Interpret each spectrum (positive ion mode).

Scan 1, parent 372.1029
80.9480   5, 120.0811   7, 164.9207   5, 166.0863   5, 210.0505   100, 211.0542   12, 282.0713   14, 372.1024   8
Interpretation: Neutral losses: C6H10O5 to 210.0505. Low-mass fragments fit 120.0811 C8H10N+. It comes off at 30 s.

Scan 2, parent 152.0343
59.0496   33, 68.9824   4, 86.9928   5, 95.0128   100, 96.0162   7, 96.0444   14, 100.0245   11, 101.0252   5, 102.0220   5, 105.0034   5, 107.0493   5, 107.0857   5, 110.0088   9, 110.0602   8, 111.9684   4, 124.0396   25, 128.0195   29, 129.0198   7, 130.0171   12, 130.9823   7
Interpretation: [M+H-H2O]+ of C7H7NO4; a weak lead is N-(2-furoyl)glycine, O=C(O)CNC(=O)c1ccco1 or something close to it. It comes off at 37 s.
Assigned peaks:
- 95.0128 C5H3O2+ (loss of C2H3NO)
- 96.0444 C5H6NO+ (loss of C2O2)
- 124.0396 C6H6NO2+ (loss of CO)
Ranked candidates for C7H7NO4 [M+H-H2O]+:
- N-(2-furoyl)glycine, O=C(O)CNC(=O)c1ccco1: 46%
- none of these: 54%

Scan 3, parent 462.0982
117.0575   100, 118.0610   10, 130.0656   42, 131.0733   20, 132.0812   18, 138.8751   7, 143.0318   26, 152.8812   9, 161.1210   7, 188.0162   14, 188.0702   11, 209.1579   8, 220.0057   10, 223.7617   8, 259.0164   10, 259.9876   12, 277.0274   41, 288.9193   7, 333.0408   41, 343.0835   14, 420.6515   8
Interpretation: Low-mass fragments fit 132.0812 C9H10N+, 130.0656 C9H8N+. Commonly read as 130.0656 (indole methylene), though other structures fit. It comes off at 60 s.

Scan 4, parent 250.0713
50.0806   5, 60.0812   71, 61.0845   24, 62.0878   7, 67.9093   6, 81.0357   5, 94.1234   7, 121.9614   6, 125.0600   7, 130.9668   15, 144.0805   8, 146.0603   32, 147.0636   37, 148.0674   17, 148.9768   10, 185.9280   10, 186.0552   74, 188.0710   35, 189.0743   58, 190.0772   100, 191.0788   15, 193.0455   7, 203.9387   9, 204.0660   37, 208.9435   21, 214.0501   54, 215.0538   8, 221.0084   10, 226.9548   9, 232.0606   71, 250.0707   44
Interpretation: The ion is C12H12NO5+. This scan alone may not settle the call. It comes off at 84 s.

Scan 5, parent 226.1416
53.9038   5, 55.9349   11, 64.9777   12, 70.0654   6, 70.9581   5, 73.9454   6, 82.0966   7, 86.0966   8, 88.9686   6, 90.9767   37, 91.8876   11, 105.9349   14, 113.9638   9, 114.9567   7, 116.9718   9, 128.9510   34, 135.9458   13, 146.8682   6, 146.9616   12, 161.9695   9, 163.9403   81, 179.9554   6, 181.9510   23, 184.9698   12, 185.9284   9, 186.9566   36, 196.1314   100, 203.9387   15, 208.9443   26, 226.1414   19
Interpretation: Neutral losses: CH2O to 196.1314. Low-mass fragments fit 86.0966 C5H12N+, 70.0654 C4H8N+. It comes off at 119 s.

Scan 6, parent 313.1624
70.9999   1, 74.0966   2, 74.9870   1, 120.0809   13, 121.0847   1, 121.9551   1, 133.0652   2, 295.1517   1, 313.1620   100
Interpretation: Low-mass fragments fit 120.0809 C8H10N+, 74.0966 C4H12N+. Commonly read as 120.0809 (phenylalanine immonium), though other structures fit. It comes off at 180 s.

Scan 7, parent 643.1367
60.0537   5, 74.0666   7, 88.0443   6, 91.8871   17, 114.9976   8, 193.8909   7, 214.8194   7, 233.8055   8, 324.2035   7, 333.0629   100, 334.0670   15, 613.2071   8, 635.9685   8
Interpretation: Likely Sulfadimethoxine, COc1cc(NS(=O)(=O)c2ccc(N)cc2)nc(OC)n1 (C12H14N4O4S, [2M+Na]+). Another ion of the same compound would help confirm this. It comes off at 202 s.

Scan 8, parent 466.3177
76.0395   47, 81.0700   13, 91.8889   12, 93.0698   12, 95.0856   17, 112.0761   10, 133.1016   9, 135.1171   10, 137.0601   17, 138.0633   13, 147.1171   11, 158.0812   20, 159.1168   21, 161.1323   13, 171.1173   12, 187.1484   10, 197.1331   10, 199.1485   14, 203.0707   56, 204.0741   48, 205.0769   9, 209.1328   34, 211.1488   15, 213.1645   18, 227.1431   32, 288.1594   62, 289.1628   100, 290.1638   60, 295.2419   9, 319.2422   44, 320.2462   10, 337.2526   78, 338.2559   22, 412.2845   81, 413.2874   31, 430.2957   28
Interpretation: Best ion formula, uncertain: C26H44NO6+. It comes off at 209 s.
Assigned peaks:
- 76.0395 C2H6NO2+
- 81.0700 C6H9+
- 93.0698 C7H9+
- 95.0856 C7H11+
- 112.0761 C6H10NO+
- 133.1016 C10H13+
- 135.1171 C10H15+
- 137.0601 C8H9O2+
- 147.1171 C11H15+
- 158.0812 C7H12NO3+
- 159.1168 C12H15+
- 161.1323 C12H17+
- 171.1173 C13H15+
- 187.1484 C14H19+
- 197.1331 C15H17+
- 199.1485 C15H19+
- 203.0707 C12H11O3+
- 209.1328 C16H17+
- 211.1488 C16H19+
- 213.1645 C16H21+
- 227.1431 C16H19O+
- 319.2422 C24H31+
- 337.2526 C24H33O+
- 412.2845 C26H38NO3+ (loss of 3 H2O)
- 430.2957 C26H40NO4+ (loss of 2 H2O)

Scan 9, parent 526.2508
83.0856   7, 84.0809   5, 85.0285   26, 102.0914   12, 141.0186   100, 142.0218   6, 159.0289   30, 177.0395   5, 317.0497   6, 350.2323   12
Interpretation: Likely formula C22H36O13 ([M+NH4]+, ion C22H40NO13+). It comes off at 210 s.
Assigned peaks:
- 83.0856 C6H11+
- 85.0285 C4H5O2+
- 141.0186 C6H5O4+
- 159.0289 C6H7O5+
- 177.0395 C6H9O6+
- 350.2323 C20H32NO4+

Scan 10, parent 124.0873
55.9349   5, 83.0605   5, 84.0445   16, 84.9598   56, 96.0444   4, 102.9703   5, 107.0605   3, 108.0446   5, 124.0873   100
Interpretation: Best ion formula, uncertain: C6H10N3+. The call may need more than this one scan. It comes off at 219 s.

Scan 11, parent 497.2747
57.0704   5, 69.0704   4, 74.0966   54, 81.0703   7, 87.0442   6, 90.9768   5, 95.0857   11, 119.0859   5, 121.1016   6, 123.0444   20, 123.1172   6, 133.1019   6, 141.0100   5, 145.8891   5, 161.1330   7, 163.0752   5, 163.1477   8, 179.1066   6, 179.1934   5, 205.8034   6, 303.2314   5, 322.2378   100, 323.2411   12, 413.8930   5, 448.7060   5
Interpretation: Low-mass fragments fit 161.1330 C12H17+, 123.1172 C9H15+, 123.0444 C7H7O2+, 121.1016 C9H13+, 95.0857 C7H11+, 87.0442 C4H7O2+, 81.0703 C6H9+, 74.0966 C4H12N+. It comes off at 241 s.

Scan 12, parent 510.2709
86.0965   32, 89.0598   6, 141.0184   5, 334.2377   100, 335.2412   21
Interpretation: Low-mass fragments fit 89.0598 C4H9O2+, 86.0965 C5H12N+. It comes off at 252 s.

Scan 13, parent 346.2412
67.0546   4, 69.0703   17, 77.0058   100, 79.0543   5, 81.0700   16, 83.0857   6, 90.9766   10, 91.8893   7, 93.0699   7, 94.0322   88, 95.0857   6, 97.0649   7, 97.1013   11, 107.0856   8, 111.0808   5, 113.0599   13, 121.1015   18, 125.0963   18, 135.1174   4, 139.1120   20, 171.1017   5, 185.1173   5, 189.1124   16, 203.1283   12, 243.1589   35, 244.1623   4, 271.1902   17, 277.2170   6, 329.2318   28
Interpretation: Low-mass fragments fit 171.1017 C9H15O3+, 139.1120 C9H15O+, 125.0963 C8H13O+, 121.1015 C9H13+, 113.0599 C6H9O2+, 111.0808 C7H11O+, 107.0856 C8H11+, 97.1013 C7H13+, 97.0649 C6H9O+, 95.0857 C7H11+, 93.0699 C7H9+, 83.0857 C6H11+, 81.0700 C6H9+, 79.0543 C6H7+, 69.0703 C5H9+. It comes off at 261 s.

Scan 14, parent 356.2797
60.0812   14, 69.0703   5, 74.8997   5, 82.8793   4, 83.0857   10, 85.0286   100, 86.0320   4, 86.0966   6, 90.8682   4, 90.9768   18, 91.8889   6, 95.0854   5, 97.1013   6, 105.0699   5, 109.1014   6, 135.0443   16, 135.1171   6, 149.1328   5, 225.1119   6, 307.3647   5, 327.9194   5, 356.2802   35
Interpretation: Tentatively the lipid CAR 13:1 (C20H38NO4, [M]+). It comes off at 273 s.
Assigned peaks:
- 60.0812 C3H10N+
- 69.0703 C5H9+
- 83.0857 C6H11+
- 85.0286 C4H5O2+
- 86.0966 C5H12N+
- 95.0854 C7H11+
- 97.1013 C7H13+
- 105.0699 C8H9+
- 109.1014 C8H13+
- 135.0443 C8H7O2+
- 135.1171 C10H15+
- 149.1328 C11H17+
- 356.2802 C20H38NO4+ (precursor)

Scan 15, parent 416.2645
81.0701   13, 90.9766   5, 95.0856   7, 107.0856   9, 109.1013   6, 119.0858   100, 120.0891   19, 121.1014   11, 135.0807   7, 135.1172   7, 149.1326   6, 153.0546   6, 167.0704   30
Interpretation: Best ion formula, uncertain: C21H38NO7+. It comes off at 286 s.
Assigned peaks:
- 81.0701 C6H9+
- 95.0856 C7H11+
- 107.0856 C8H11+
- 109.1013 C8H13+
- 119.0858 C9H11+
- 121.1014 C9H13+
- 135.0807 C9H11O+
- 135.1172 C10H15+
- 149.1326 C11H17+
- 153.0546 C8H9O3+
- 167.0704 C9H11O3+
Ranked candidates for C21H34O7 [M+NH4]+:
- CC(C)=CCCC(C)=CCCC(C)=CCOC1OC(C(=O)O)C(O)C(O)C1O: 13%
- CC1=CC(OC2OC(C(=O)O)C(O)C(O)C2O)C2C(C)CCC(C(C)C)C2C1: 8%
- none of these: 79%

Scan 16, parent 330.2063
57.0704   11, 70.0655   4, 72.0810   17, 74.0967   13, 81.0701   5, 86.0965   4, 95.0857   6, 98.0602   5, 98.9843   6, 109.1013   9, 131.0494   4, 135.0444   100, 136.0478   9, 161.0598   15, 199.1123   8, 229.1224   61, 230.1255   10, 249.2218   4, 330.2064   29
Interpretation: [M+H]+ of C20H27NO3; a weak lead is Retrofractamide C, CC(C)CNC(=O)C=CCCCCC=Cc1ccc2c(c1)OCO2 or something close to it. It comes off at 318 s.
Assigned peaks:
- 57.0704 C4H9+
- 70.0655 C4H8N+
- 72.0810 C4H10N+
- 74.0967 C4H12N+
- 81.0701 C6H9+
- 86.0965 C5H12N+
- 95.0857 C7H11+
- 98.0602 C5H8NO+
- 109.1013 C8H13+
- 131.0494 C9H7O+
- 135.0444 C8H7O2+
- 161.0598 C10H9O2+
- 199.1123 C14H15O+
- 229.1224 C15H17O2+
- 330.2064 C20H28NO3+ (precursor)
Ranked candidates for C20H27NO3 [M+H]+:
- Retrofractamide C, CC(C)CNC(=O)C=CCCCCC=Cc1ccc2c(c1)OCO2: 24%
- none of these: 76%

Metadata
Species: Homo sapiens
Acquired on: Q Exactive
Study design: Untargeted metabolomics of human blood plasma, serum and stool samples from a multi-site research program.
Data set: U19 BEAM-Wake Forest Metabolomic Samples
Tags: Serum, Plasma, Fecal
